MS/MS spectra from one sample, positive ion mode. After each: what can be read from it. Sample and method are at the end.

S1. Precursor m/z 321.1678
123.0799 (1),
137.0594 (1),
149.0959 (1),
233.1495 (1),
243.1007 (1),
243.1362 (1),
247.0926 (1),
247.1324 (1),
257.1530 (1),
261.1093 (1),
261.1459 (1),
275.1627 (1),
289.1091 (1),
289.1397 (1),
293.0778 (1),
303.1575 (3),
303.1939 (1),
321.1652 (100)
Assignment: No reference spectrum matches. No formula scored well. Losses from the precursor: H2O to 303.1575, CH2O2 to 275.1627, C2H4O2 to 261.1459, CH2O2 + H2O to 257.1530. Low-mass fragments fit 137.0594 C8H9O2+, 123.0799 C8H11O+. Elutes at 6.4 min.

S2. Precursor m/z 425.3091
57.0341 (4),
59.0467 (26),
59.0496 (75) (C3H7O+),
99.0797 (5) (C6H11O+),
101.0954 (4) (C6H13O+),
115.0746 (6) (C6H11O2+),
117.0902 (100) (C6H13O2+),
118.0938 (4),
135.1004 (4),
151.0741 (2),
175.1318 (19) (C9H19O3+),
209.0775 (3),
233.1740 (4) (C12H25O4+),
239.0887 (3),
265.1035 (2)
Assignment: Tentatively PPG (7), CC(O)COC(C)COC(C)COC(C)COC(C)COC(C)COC(C)CO (C21H44O8, [M+H]+). Likely class: Organooxygen compounds. Elutes at 6.5 min.
Possible structures for C21H44O8 [M+H]+ (probability): PPG (7), CC(O)COC(C)COC(C)COC(C)COC(C)COC(C)COC(C)CO (67%) | something else (33%)

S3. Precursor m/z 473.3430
109.1001 (1) (C8H13+),
121.1001 (1) (C9H13+),
125.0949 (1) (C8H13O+),
229.1386 (1),
473.3430 (100) (C24H50NaO7+ precursor)
Assignment: Likely formula C24H50O7 ([M+Na]+, ion C24H50NaO7+). Likely class: Organooxygen compounds. This ion alone may not settle the call. Elutes at 10.3 min.

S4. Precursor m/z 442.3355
59.0467 (16),
59.0498 (41) (C3H7O+),
87.0441 (8) (C4H7O2+),
101.0593 (16) (C5H9O2+),
115.0750 (7) (C6H11O2+),
117.0905 (100) (C6H13O2+),
165.0896 (6) (C10H13O2+),
167.0679 (7),
175.1323 (28) (C9H19O3+),
182.8435 (4),
225.8493 (4),
229.1425 (5) (C12H21O4+),
232.0968 (4),
233.1743 (9) (C12H25O4+),
244.0957 (5),
308.7990 (5),
378.6935 (5),
431.9960 (6)
Assignment: Likely PPG (7), CC(O)COC(C)COC(C)COC(C)COC(C)COC(C)COC(C)CO or a close isomer (C21H44O8, [M+NH4]+). Likely class: Organooxygen compounds. Elutes at 6.4 min.
Possible structures for C21H44O8 [M+NH4]+ (probability): PPG (7), CC(O)COC(C)COC(C)COC(C)COC(C)COC(C)COC(C)CO (48%) | CC(O)COCC(C)OCC(C)OCC(C)OCC(C)OCC(C)OCC(C)O (6%) | something else (46%)

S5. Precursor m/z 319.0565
72.0439 (1),
95.0700 (1),
100.0751 (12) (C5H10NO+),
154.0292 (2) (C5H9NNaOS+),
155.0370 (5),
187.0089 (48),
188.0169 (10) (C5H11NNaOS2+),
218.9809 (1),
248.0198 (2),
255.1129 (10) (C10H20N2NaO2S+),
256.1159 (1),
319.0567 (100) (C10H20N2NaO2S3+ precursor)
Assignment: Likely formula C10H20N2O2S3 ([M+Na]+, ion C10H20N2NaO2S3+). Elutes at 8.2 min.
Possible structures for C10H20N2O2S3 [M+Na]+ (probability): CCN(CC)C(=O)SSSC(=O)N(CC)CC (in silico) (20%) | something else (80%)

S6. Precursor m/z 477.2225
69.0693 (3),
91.0537 (2),
111.1162 (17) (C8H15+),
171.0047 (3),
199.1684 (2),
279.0614 (67) (C15H12NaO4+),
280.0648 (6),
389.1703 (17) (C23H26NaO4+),
390.1732 (3),
477.2225 (100) (C27H34NaO6+ precursor)
Assignment: [M+Na]+ of C27H34O6; a weak lead is CC(C)C(=O)OCC(C)(C)C(OC(=O)c1ccccc1C(=O)OCc1ccccc1)C(C)C or something close to it. Likely class: Benzene and substituted derivatives. Elutes at 10.4 min.
Possible structures for C27H34O6 [M+Na]+ (probability): CC(C)C(=O)OCC(C)(C)C(OC(=O)c1ccccc1C(=O)OCc1ccccc1)C(C)C (56%) | CCCC(=O)OCC(C)(C)C(OC(=O)c1ccccc1C(=O)OCc1ccccc1)C(C)C (8%) | CC(C)C(=O)OC(C(C)C)C(C)(C)COC(=O)c1ccccc1C(=O)OCc1ccccc1 (in silico) (3%) | something else (33%)

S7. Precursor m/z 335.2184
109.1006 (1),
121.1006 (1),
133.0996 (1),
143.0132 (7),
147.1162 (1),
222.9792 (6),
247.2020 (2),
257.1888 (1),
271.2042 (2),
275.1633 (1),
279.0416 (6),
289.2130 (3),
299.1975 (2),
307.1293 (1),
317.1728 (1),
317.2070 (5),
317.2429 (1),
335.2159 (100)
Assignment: Tentative composition C18H32NaO4+. This scan alone may not settle the call. Elutes at 8.6 min.

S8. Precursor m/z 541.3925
57.0338 (7) (C3H5O+),
59.0463 (13),
59.0493 (100) (C3H7O+),
81.0693 (5) (C6H9+),
97.0639 (6) (C6H9O+),
99.0793 (8) (C6H11O+),
101.0950 (5) (C6H13O+),
111.0799 (4) (C7H11O+),
115.0749 (16) (C6H11O2+),
117.0904 (95) (C6H13O2+),
123.0795 (4),
175.1315 (19) (C9H19O3+),
181.1214 (4),
183.1010 (3),
217.1204 (4),
229.1390 (5),
233.1720 (5),
265.1394 (4)
Assignment: Likely PPG (9), CC(O)COC(C)COC(C)COC(C)COC(C)COC(C)COC(C)COC(C)COC(C)CO (C27H56O10, [M+H]+). Likely class: Organooxygen compounds. Elutes at 7.8 min.
Possible structures for C27H56O10 [M+H]+ (probability): PPG (9), CC(O)COC(C)COC(C)COC(C)COC(C)COC(C)COC(C)COC(C)COC(C)CO (76%) | something else (24%)

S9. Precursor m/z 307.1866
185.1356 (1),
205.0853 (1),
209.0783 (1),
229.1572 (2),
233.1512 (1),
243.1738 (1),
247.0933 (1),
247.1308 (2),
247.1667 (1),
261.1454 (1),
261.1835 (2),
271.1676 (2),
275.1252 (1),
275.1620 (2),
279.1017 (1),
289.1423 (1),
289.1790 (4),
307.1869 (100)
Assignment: Tentative composition C16H28NaO4+. This scan alone may not settle the call. Elutes at 6.8 min.

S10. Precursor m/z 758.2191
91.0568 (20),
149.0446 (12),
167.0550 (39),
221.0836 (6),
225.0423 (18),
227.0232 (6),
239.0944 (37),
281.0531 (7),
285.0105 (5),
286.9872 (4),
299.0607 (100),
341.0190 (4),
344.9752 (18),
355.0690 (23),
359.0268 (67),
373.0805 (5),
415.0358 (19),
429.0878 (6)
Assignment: Reads as siloxane background ion. Elutes at 11.8 min.

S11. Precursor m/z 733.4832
89.0588 (2),
112.1447 (1),
133.0846 (2),
229.1388 (3),
274.2296 (1),
289.7067 (2),
323.1815 (15) (C16H28NaO5+),
402.9474 (1),
413.2970 (1),
433.2906 (13) (C24H42NaO5+),
437.7644 (2),
605.3619 (18) (C32H54NaO9+),
733.4819 (100) (C40H70NaO10+ precursor)
Assignment: Likely formula C40H70O10 ([M+Na]+, ion C40H70NaO10+). Elutes at 11.2 min.

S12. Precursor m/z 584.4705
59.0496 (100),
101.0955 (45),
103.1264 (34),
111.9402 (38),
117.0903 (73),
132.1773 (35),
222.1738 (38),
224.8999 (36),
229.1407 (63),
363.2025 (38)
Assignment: Composition C30H66NO9+; not identified further. This scan alone may not settle the call. Elutes at 10.6 min.

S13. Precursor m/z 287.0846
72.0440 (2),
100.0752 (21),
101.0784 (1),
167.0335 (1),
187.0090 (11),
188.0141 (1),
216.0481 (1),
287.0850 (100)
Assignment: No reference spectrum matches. No formula scored well. Low-mass fragments fit 100.0752 C5H10NO+, 72.0440 C3H6NO+. Elutes at 7.7 min.

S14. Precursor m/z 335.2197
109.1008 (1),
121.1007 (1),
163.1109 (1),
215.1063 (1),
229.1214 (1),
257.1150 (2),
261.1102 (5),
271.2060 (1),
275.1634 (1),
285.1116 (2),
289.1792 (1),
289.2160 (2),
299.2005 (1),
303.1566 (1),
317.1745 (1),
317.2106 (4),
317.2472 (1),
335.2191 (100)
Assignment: Composition C20H31O4+; not identified further. This scan alone may not settle the call. Elutes at 8.4 min.

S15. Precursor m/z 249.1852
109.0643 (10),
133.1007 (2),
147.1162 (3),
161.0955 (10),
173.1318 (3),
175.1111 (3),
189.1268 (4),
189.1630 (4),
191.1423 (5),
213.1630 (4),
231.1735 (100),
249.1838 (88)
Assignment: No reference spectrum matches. No formula scored well. Losses from the precursor: H2O to 231.1735. Low-mass fragments fit 109.0643 C7H9O+. Elutes at 8.0 min.

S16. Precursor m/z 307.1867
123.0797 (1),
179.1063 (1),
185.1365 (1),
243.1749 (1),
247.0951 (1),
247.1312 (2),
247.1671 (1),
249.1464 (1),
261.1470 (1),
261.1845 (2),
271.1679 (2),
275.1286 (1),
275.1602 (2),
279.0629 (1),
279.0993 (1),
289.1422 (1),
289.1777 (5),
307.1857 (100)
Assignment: Tentative composition C16H28NaO4+. This ion alone may not settle the call. Elutes at 7.1 min.

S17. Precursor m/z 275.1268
133.1001 (8) (C10H13+),
147.1160 (8) (C11H15+),
159.1155 (10) (C12H15+),
201.1267 (9) (C14H17O+),
215.1058 (16) (C14H15O2+),
215.1409 (10),
215.1788 (12),
217.1576 (8),
229.1573 (10),
229.1938 (8),
233.1523 (9),
239.1784 (9),
243.1003 (10) (C15H15O3+),
247.1133 (13),
257.1155 (10) (C16H17O3+),
257.1530 (25),
257.1888 (28),
275.1265 (100) (C16H19O4+ precursor)
Assignment: Likely formula C16H18O4 ([M+H]+, ion C16H19O4+). Elutes at 8.4 min.

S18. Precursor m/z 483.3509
57.0339 (5) (C3H5O+),
59.0465 (14),
59.0495 (79) (C3H7O+),
99.0799 (6) (C6H11O+),
101.0958 (3),
115.0745 (10) (C6H11O2+),
117.0904 (100) (C6H13O2+),
135.1009 (3),
175.1319 (17) (C9H19O3+),
209.0773 (4),
229.1401 (7),
233.1732 (4) (C12H25O4+)
Assignment: Tentatively PPG (8), CC(O)COC(C)COC(C)COC(C)COC(C)COC(C)COC(C)COC(C)CO (C24H50O9, [M+H]+). Likely class: Organooxygen compounds. Elutes at 7.1 min.
Possible structures for C24H50O9 [M+H]+ (probability): PPG (8), CC(O)COC(C)COC(C)COC(C)COC(C)COC(C)COC(C)COC(C)CO (68%) | something else (32%)

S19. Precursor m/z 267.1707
81.0693 (7) (C6H9+),
85.0641 (11) (C5H9O+),
95.0848 (10) (C7H11+),
98.9835 (97) (H4O4P+),
109.1006 (7) (C8H13+),
116.9942 (9),
121.1007 (9) (C9H13+),
123.0797 (15) (C8H11O+),
133.1006 (8) (C10H13+),
137.0954 (23) (C9H13O+),
147.1162 (9) (C11H15+),
151.1111 (7) (C10H15O+),
203.1787 (6),
221.1891 (8),
225.1266 (8),
231.1731 (7),
249.1837 (100),
267.1725 (29) (C12H28O4P+ precursor)
Assignment: Tentative composition C12H28O4P+. Elutes at 9.2 min.

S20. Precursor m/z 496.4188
57.0700 (6) (C4H9+),
71.0850 (15) (C5H11+),
73.0644 (4),
83.0852 (4),
85.1006 (15) (C6H13+),
87.0435 (3),
89.0591 (100),
97.1005 (4) (C7H13+),
107.0697 (10) (C4H11O3+),
111.1163 (3),
117.0905 (4),
130.0857 (4),
133.0853 (99),
151.0960 (5) (C6H15O4+),
177.1115 (28),
195.1218 (7) (C8H19O5+),
239.1480 (7) (C10H23O6+),
283.1736 (21) (C12H27O7+)
Assignment: Likely formula C26H54O7 ([M+NH4]+, ion C26H58NO7+). Elutes at 10.7 min.
Possible structures for C26H54O7 [M+NH4]+ (probability): 3,6,9,12,15,18-Hexaoxadotriacontan-1-ol, CCCCCCCCCCCCCCOCCOCCOCCOCCOCCOCCO (30%) | CCCCCCCCCCCCC(C)OCCOCCOCCOCCOCCOCCO (in silico) (7%) | something else (63%)

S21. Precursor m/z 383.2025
207.0622 (1) (C9H12NaO4+),
225.0726 (1),
253.0673 (1) (C10H14NaO6+),
267.1194 (8) (C12H20NaO5+),
268.1225 (1),
271.0780 (1),
281.1349 (4) (C13H22NaO5+),
282.1385 (1),
327.1402 (15) (C14H24NaO7+),
328.1436 (3),
383.2025 (100) (C18H32NaO7+ precursor)
Assignment: Likely Tributyl citrate, CCCCOC(=O)CC(O)(CC(=O)OCCCC)C(=O)OCCCC (C18H32O7, [M+Na]+). Likely class: Carboxylic acids and derivatives. Elutes at 9.7 min.
Possible structures for C18H32O7 [M+Na]+ (probability): Tributyl citrate, CCCCOC(=O)CC(O)(CC(=O)OCCCC)C(=O)OCCCC (86%) | tris(2-methylpropyl) 2-hydroxypropane-1,2,3-tricarboxylate, CC(C)COC(=O)CC(O)(CC(=O)OCC(C)C)C(=O)OCC(C)C (6%) | something else (8%)

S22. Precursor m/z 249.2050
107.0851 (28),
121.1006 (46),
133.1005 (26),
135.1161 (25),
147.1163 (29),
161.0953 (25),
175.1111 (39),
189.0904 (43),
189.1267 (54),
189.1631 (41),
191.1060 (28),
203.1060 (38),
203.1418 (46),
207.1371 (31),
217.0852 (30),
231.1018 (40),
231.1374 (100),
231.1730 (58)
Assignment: Tentative composition C13H29O4+. This spectrum alone may not be enough to confirm it. Elutes at 7.3 min.

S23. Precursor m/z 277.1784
97.0641 (3) (C6H9O+),
109.0641 (7) (C7H9O+),
111.0798 (2) (C7H11O+),
121.0642 (2),
121.1005 (6) (C9H13+),
123.0798 (18) (C8H11O+),
131.0849 (2),
139.1110 (3) (C9H15O+),
149.0954 (3) (C10H13O+),
161.1316 (1),
167.1059 (5) (C10H15O2+),
173.1317 (3) (C13H17+),
203.1418 (1),
213.1628 (13) (C16H21+),
231.1733 (58) (C16H23O+),
232.1766 (4),
259.1681 (4) (C17H23O2+),
277.1783 (100) (C17H25O3+ precursor)
Assignment: Tentatively 13-Keto-8(14)-Podocarpen-18-oic acid, CC1(C(=O)O)CCCC2(C)C3CCC(=O)C=C3CCC12 (C17H24O3, [M+H]+). Elutes at 6.9 min.
Possible structures for C17H24O3 [M+H]+ (probability): 13-Keto-8(14)-Podocarpen-18-oic acid, CC1(C(=O)O)CCCC2(C)C3CCC(=O)C=C3CCC12 (60%) | CC1(C(=O)O)CCC2C(CCC3=CC(=O)CCC32C)C1 (4%) | CC(C)=C1CC(C)(C(=O)O)C23CCCC12CC(=O)CC3 (3%) | something else (33%)

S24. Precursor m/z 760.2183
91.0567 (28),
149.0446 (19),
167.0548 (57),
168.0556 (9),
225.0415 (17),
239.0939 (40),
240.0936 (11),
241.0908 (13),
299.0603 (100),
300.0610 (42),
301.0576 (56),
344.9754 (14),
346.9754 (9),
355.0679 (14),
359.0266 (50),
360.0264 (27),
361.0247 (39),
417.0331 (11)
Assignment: Reads as siloxane background ion. Elutes at 11.9 min.

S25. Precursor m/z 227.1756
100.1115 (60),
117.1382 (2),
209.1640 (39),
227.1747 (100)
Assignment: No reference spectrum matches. No formula scored well. Losses from the precursor: H2O to 209.1640. Low-mass fragments fit 100.1115 C6H14N+. Elutes at 10.5 min.

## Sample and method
Source given for the study: environmental samples
MS platform: LTQ Orbitrap Elite
Material: sea spray aerosol on filter
Data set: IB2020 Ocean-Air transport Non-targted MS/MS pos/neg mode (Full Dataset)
